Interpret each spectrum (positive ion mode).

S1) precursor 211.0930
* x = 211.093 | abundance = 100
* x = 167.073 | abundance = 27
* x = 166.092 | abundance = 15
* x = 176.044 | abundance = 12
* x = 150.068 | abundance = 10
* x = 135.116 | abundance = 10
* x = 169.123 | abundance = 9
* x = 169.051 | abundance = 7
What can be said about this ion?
Best ion formula, uncertain: C9H16NaO4+. A better scan would help confirm this. RT = 3.3 min

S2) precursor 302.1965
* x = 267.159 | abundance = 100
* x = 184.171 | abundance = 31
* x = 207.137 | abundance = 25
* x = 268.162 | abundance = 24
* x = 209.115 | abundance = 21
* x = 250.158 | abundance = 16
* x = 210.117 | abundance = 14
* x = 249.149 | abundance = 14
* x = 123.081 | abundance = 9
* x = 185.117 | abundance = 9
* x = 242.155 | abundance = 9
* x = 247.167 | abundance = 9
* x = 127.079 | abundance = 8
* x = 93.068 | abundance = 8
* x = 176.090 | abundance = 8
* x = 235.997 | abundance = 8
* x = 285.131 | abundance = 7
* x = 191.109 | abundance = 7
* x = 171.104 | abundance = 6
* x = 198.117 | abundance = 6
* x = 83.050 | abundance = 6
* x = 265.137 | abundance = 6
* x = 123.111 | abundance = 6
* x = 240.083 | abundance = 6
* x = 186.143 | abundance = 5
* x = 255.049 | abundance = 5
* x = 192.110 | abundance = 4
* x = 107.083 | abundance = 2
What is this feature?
Best ion formula, uncertain: C15H28NO5+. (p = 0.87). RT = 3.3 min.
Annotated peaks: 267.159 = C15H23O4+ loss of H2O + NH3; 249.149 = C15H21O3+ loss of 2 H2O + NH3; 207.137 = C13H19O2+ loss of C2H9NO3; 185.117 = C10H17O3+ loss of C5H11NO2; 184.171 = C11H22NO+ loss of C4H6O4; 123.081 = C8H11O+ loss of C7H17NO4; 83.050 = C5H7O+

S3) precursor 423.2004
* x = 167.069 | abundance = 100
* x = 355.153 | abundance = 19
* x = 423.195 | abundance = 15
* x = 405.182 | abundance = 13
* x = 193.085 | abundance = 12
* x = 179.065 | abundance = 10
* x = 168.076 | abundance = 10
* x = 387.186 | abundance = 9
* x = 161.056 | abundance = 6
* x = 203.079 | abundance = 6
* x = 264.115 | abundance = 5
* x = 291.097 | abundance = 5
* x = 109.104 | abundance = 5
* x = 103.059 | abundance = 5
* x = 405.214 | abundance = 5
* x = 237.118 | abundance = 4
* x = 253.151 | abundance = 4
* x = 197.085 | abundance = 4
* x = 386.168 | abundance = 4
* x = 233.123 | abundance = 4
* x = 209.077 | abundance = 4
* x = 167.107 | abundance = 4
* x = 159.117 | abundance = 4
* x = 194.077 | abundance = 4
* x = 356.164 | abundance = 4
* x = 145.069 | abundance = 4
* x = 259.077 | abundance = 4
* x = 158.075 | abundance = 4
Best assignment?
Ion C22H31O8+, likely [M+H]+ of C22H30O8; structure open. (p = 0.83). RT = 3.3 min.
Annotated peaks: 355.153 = C21H23O5+ loss of CH8O3; 193.085 = C11H13O3+; 167.107 = C10H15O2+; 167.069 = C9H11O3+
Structure candidates for C22H30O8 [M+H]+, most likely first: 5,5'-Dimethoxysecoisolariciresinol, COc1cc(CC(CO)C(CO)Cc2cc(OC)c(O)c(OC)c2)cc(OC)c1O (0.38); COc1cc(CC(C)C(CO)C(O)c2cc(O)c(OC)c(OC)c2)cc(O)c1OC (in silico) (0.04); other (0.58)

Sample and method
Sample origin: Homo sapiens
MS platform: maXis
Preparation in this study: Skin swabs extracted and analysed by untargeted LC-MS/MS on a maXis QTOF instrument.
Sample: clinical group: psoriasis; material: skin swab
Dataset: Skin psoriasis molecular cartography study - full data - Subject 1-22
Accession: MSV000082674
